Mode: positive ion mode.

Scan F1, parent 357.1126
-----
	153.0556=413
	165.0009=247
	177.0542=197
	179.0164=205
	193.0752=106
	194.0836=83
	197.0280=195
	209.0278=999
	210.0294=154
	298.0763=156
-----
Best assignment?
C15H21N2O6S+; most likely C15H20N2O6S as [M+H]+. No structure assigned. It comes off at 0.6 min.
Peaks: 153.0556 = C8H9O3+; 165.0009 = C8H5O2S+; 177.0542 = C10H9O3+; 179.0164 = C9H7O2S+; 193.0752 = C13H9N2+; 209.0278 = C10H9O3S+

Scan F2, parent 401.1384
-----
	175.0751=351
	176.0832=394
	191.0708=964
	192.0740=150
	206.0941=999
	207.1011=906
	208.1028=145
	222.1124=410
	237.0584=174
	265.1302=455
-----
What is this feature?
Ranked ion formulas (unconfirmed): C17H25N2O7S+, score 0.50. Top candidate: [M+H]+ of C17H24N2O7S. If C17H25N2O7S+: assigned ions: 237.0584 C12H13O3S+, 222.1124 C12H16NO3+, 207.1011 C12H15O3+, 191.0708 C11H11O3+, 175.0751 C11H11O2+. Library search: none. It comes off at 3.2 min.

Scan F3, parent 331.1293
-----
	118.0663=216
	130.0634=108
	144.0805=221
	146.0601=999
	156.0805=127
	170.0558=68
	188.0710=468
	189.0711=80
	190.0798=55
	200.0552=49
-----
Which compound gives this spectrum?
By mass alone: 170.0558 C6H8N3O3+, 156.0805 C11H10N+, 144.0805 C10H10N+. Formula: undetermined. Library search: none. It comes off at 4.2 min.

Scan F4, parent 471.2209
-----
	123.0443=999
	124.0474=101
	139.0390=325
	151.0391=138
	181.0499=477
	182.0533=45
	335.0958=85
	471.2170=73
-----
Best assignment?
C21H36NaO10+; most likely C21H36O10 as [M+Na]+. No structure assigned. A better scan would help confirm this. It comes off at 4.6 min.
Peaks: 123.0443 = C7H7O2+; 139.0390 = C7H7O3+; 151.0391 = C8H7O3+; 181.0499 = C9H9O4+; 335.0958 = C11H20NaO10+; 471.2170 = C21H36NaO10+ precursor

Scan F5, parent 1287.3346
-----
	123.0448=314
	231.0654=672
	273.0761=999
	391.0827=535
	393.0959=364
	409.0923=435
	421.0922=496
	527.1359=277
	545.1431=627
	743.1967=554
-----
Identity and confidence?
By mass alone: 123.0448 C7H7O2+. Formula: undetermined. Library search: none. It comes off at 4.8 min.

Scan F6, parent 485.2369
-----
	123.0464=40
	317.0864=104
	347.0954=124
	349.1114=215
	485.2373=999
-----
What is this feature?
C22H38NaO10+; most likely C22H38O10 as [M+Na]+. No structure assigned. A better scan would help confirm this. It comes off at 4.8 min.
Candidates for C22H38O10 [M+Na]+, with the chance of each: 0.22 Linalool-3-Rutinoside, C=CC(C)(CCC=C(C)C)OC1OC(COC2OC(C)C(O)C(O)C2O)C(O)C(O)C1O; 0.04 C=CC(C)(CCC=C(C)C)OC1OC(CO)C(O)C(OC2OC(C)C(O)C(O)C2O)C1O; 0.03 C=CC(C)(CCC=C(C)C)OC1OC(CO)C(O)C(O)C1OC1OC(C)C(O)C(O)C1O; 0.71 none of these
Peaks: 317.0864 = C13H17O9+; 347.0954 = C12H20NaO10+; 349.1114 = C12H22NaO10+; 485.2373 = C22H38NaO10+ precursor

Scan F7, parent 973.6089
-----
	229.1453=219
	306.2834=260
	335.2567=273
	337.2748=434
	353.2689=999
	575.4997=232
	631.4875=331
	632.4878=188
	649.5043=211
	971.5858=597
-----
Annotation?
Mass differences fit C12H20O10 to 649.5043. Formula: undetermined. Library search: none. It comes off at 8.8 min.

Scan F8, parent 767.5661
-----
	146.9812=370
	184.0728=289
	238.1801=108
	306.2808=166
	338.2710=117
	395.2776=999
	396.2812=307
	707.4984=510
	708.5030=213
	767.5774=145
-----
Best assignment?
Best ion formula, uncertain: C42H80NaO10+. A better scan would help confirm this. It comes off at 9.0 min.

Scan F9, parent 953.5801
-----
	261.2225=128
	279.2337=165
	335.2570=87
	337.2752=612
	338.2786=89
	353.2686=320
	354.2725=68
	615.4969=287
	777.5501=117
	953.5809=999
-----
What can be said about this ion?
Mass differences fit C6H8O6 to 777.5501. Formula: undetermined. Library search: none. It comes off at 9.5 min.

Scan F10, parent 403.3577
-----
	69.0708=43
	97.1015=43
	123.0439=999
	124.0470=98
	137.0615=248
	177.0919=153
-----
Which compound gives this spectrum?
Best ion formula, uncertain: C27H47O2+. It comes off at 10.2 min.
Candidates for C27H46O2 [M+H]+, with the chance of each: 0.14 CCCCCCCCCCCCCCCCCCCCCC1=CC(=O)C=CC1=O (in silico); 0.06 2-henicos-1-enylbenzene-1,3-diol, CCCCCCCCCCCCCCCCCCCC=Cc1c(O)cccc1O; 0.80 none of these
Peaks: 69.0708 = C5H9+; 97.1015 = C7H13+; 123.0439 = C7H7O2+; 177.0919 = C11H13O2+

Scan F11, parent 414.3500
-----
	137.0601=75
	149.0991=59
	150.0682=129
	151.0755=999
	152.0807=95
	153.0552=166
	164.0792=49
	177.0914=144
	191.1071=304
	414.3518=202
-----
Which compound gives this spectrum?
By mass alone: 153.0552 C8H9O3+, 137.0601 C8H9O2+. Ranked ion formulas (unconfirmed): C24H49NO2P+, score 0.13. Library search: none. It comes off at 10.5 min.

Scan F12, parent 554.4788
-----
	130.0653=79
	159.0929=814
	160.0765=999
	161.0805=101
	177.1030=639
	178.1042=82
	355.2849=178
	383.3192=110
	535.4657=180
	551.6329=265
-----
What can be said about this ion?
A weak lead: FA 26:1 amide of serotonin, C36H60N2O2, [M+H]+. What was isolated is the M+1 isotope of that ion. It comes off at 11.2 min.

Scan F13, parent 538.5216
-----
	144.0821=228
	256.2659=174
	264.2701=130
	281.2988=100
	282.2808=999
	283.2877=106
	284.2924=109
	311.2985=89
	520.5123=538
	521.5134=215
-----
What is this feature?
Best ion formula, uncertain: C34H68NO3+. It comes off at 11.3 min.

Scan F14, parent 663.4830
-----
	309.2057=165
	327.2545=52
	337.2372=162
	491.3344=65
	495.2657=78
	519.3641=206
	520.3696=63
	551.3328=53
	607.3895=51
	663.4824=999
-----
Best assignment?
Formula: undetermined. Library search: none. It comes off at 11.4 min.

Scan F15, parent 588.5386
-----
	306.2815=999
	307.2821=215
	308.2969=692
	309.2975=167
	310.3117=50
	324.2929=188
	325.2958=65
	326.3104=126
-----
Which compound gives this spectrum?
Best ion formula, uncertain: C38H70NO3+. A better scan would help confirm this. It comes off at 12.0 min.

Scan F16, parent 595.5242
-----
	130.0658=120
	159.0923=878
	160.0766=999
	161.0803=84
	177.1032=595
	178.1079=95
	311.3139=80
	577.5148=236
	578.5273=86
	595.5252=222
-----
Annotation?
Mass differences fit H2O to 577.5148. By mass alone: 159.0923 C10H11N2+, 130.0658 C9H8N+. Often a marker: 159.0923 (tryptophan immonium); isomers are possible. Formula: undetermined. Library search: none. It comes off at 12.1 min.

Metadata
Source given for the study: food metagenome
Acquired on: maXis
Preparation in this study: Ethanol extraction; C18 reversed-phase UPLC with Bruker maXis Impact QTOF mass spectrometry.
Extract: ethanol
Method: C18 RP-UPLC, Bruker maXis Impact QTOF
Material: food
Study: ONR - Human Diet - QTOF
Tags: food
MassIVE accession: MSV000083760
